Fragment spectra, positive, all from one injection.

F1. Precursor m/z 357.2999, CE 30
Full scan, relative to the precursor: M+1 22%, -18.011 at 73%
(81.070 42.1) C6H9+;
(83.085 49.5) C6H11+;
(95.086 45.7) C7H11+;
(109.101 50.6) C8H13+;
(121.101 84.8) C9H13+;
(135.117 71.9) C10H15+;
(149.132 35.4) C11H17+;
(247.243 98.9) C18H31+;
(265.253 100.0);
(339.290 56.3)
Call: The ion is C21H41O4+. Likely class: Glycerolipids. RT 204 s.

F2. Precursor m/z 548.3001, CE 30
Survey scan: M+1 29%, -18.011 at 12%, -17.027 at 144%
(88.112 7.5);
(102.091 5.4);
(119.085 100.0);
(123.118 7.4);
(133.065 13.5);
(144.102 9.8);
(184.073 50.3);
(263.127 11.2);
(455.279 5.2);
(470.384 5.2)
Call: Fragments with one fitting formula: 144.102 C7H14NO2+, 119.085 C9H11+, 102.091 C5H12NO+, 88.112 C5H14N+. RT 204 s.

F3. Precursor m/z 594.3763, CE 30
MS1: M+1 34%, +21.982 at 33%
(86.096 3.1);
(147.952 3.2);
(184.053 5.9);
(184.073 100.0) C5H15NO4P+;
(339.289 6.7) C21H39O3+;
(352.874 3.1);
(421.127 3.3);
(453.326 5.6);
(594.383 6.0)
Call: C29H57NO9P+; most likely C29H56NO9P as [M+H]+. No structure assigned. RT 204 s.

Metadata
Organism: Caenorhabditis elegans
Mass spectrometer: Thermo Orbitrap ID-X Tribrid
Sample metadata: medium: NGM plates with OP50, 51 mM NaCl; material: whole worms (day 1 adults); genotype: osm-8(dr170) ptr-23(dr180) double mutant; method: positive mode lipidomics, C18; time: day 1 adult; sample source: C.Elegans tissue
Title: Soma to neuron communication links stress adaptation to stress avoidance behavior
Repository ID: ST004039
